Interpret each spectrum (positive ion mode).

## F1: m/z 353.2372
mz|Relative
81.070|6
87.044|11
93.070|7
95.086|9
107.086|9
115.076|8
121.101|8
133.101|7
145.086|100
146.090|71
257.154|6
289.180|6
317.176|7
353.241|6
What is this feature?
Fragments with one fitting formula: 145.086 C7H13O3+, 121.101 C9H13+, 115.076 C6H11O2+, 107.086 C8H11+, 95.086 C7H11+, 93.070 C7H9+, 87.044 C4H7O2+, 81.070 C6H9+. No formula scored well. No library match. Retention time: 7.1 min.

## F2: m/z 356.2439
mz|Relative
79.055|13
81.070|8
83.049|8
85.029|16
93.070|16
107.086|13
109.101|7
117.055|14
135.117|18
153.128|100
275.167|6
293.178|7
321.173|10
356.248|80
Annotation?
Formula candidates: C19H34NO5+ (84% of fragment height). Assuming C19H34NO5+: peaks explained: 153.128 C10H17O+, 135.117 C10H15+, 117.055 C5H9O3+, 109.101 C8H13+, 107.086 C8H11+, 93.070 C7H9+, 85.029 C4H5O2+, 83.049 C5H7O+, 81.070 C6H9+, 79.055 C6H7+. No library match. Retention time: 7.6 min.

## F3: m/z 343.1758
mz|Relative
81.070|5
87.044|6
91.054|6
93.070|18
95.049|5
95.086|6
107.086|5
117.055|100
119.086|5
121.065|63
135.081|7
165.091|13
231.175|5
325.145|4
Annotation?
Likely formula C17H26O7 ([M+H]+, ion C17H27O7+). Confidence 0.82. Retention time: 7.8 min.
Chance of each structure for C17H26O7 [M+H]+: COC(=O)COCCOCCOCCOCCOc1ccccc1: 0.20 | none of these: 0.80
Assigned peaks: 81.070 C6H9+ | 87.044 C4H7O2+ | 91.054 C7H7+ | 93.070 C7H9+ | 95.049 C6H7O+ | 95.086 C7H11+ | 107.086 C8H11+ | 117.055 C5H9O3+ | 119.086 C9H11+ | 121.065 C8H9O+ | 135.081 C9H11O+ | 165.091 C10H13O2+ | 231.175 C16H23O+

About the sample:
Source given for the study: environmental samples
MS platform: Q Exactive
Material: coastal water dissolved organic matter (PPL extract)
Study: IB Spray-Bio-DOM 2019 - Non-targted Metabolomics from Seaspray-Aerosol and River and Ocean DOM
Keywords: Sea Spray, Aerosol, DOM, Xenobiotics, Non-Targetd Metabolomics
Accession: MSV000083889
